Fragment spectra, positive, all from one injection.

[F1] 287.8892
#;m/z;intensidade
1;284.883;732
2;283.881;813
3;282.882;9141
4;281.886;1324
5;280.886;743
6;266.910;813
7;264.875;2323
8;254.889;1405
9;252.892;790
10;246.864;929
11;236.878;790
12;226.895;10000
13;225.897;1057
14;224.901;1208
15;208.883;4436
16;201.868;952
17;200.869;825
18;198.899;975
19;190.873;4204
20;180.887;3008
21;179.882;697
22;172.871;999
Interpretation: Reads as inorganic or metal-containing ion. tR 897 s.

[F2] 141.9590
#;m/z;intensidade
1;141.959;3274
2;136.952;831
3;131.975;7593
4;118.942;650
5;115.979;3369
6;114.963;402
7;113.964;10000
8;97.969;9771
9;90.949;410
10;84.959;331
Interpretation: Reads as inorganic or metal-containing ion. tR 892 s.

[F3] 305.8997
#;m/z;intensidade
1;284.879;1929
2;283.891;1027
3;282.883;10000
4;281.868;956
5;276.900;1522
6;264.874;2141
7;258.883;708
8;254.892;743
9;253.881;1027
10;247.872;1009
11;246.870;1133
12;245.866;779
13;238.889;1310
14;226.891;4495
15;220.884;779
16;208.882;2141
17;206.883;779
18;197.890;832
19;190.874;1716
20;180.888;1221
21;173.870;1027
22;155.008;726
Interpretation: Reads as inorganic or metal-containing ion. A better scan would help confirm this. tR 896 s.

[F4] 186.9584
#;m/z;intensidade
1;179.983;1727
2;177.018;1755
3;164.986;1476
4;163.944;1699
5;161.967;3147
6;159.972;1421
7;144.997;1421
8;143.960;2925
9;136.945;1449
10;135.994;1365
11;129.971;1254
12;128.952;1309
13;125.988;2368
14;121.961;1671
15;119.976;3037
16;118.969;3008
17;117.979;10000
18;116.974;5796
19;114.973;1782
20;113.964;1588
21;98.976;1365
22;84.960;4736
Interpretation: Reads as inorganic or metal-containing ion. A better scan would help confirm this. tR 898 s.

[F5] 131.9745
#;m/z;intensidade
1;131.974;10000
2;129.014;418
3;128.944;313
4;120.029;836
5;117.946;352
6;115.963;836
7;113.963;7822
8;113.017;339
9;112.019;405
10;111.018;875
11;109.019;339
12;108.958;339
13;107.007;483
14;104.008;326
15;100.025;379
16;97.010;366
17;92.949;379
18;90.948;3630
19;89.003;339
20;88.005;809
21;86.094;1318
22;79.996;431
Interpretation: Reads as inorganic or metal-containing ion. tR 893 s.

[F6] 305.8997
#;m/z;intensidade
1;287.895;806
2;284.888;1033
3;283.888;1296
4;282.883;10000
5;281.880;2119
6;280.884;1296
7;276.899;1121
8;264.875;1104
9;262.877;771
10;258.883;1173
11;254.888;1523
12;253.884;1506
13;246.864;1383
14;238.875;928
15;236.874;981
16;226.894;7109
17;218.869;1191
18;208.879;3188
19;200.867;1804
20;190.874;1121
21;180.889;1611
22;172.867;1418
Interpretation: Reads as inorganic or metal-containing ion. A better scan would help confirm this. tR 893 s.

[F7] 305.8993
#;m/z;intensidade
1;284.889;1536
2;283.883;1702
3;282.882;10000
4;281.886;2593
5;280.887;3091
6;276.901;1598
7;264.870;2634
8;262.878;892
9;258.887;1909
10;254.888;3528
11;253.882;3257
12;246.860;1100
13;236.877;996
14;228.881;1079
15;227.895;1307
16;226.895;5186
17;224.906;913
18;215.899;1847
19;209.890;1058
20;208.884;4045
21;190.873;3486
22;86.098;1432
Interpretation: Reads as inorganic or metal-containing ion. A better scan would help confirm this. tR 894 s.

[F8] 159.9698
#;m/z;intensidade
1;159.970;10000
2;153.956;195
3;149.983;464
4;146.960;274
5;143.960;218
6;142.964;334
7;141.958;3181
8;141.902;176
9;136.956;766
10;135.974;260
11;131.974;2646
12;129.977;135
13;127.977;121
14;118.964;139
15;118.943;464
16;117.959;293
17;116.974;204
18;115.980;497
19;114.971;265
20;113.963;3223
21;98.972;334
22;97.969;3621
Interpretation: Reads as inorganic or metal-containing ion. tR 893 s.

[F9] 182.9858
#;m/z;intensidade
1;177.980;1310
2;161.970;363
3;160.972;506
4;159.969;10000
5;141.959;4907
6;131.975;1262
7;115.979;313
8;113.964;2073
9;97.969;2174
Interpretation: Reads as inorganic or metal-containing ion. tR 893 s.

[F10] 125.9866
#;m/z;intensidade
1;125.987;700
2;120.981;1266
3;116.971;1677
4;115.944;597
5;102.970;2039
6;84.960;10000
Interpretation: Reads as inorganic or metal-containing ion. tR 896 s.

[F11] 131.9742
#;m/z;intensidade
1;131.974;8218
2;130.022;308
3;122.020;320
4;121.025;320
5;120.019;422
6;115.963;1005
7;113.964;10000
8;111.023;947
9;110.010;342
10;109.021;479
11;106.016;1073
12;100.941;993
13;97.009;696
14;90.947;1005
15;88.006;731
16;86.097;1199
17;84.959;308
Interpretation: Reads as inorganic or metal-containing ion. tR 894 s.

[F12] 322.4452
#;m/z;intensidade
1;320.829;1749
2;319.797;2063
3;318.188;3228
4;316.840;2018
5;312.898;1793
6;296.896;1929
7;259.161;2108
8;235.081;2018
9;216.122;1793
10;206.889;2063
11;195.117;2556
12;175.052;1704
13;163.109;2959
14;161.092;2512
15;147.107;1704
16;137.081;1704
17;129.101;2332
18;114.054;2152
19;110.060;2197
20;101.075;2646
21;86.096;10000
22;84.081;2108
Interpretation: By mass alone: 86.096 C5H12N+, 84.081 C5H10N+. Commonly read as 86.096 (leucine or isoleucine immonium), 84.081 (lysine or pipecolate immonium), though other structures fit. tR 898 s.

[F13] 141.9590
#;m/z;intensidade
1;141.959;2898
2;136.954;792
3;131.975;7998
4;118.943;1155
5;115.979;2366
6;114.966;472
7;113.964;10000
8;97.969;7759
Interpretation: Reads as inorganic or metal-containing ion. tR 893 s.

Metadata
Organism: Mus musculus
MS platform: maXis
Sample metadata: genotype: Cd8a knockout; time: 11 months; material: feces; health: NASH, obesity, HCC,CD8KO, ABX; method: reverse phase C18, ESI positive, maXis Impact HD; strain: C57Bl/6; treatment: high-fat diet; extract: ethanol-water (9:1); antibiotics: ampicillin, vancomycin, neomycin, metronidazole
Title: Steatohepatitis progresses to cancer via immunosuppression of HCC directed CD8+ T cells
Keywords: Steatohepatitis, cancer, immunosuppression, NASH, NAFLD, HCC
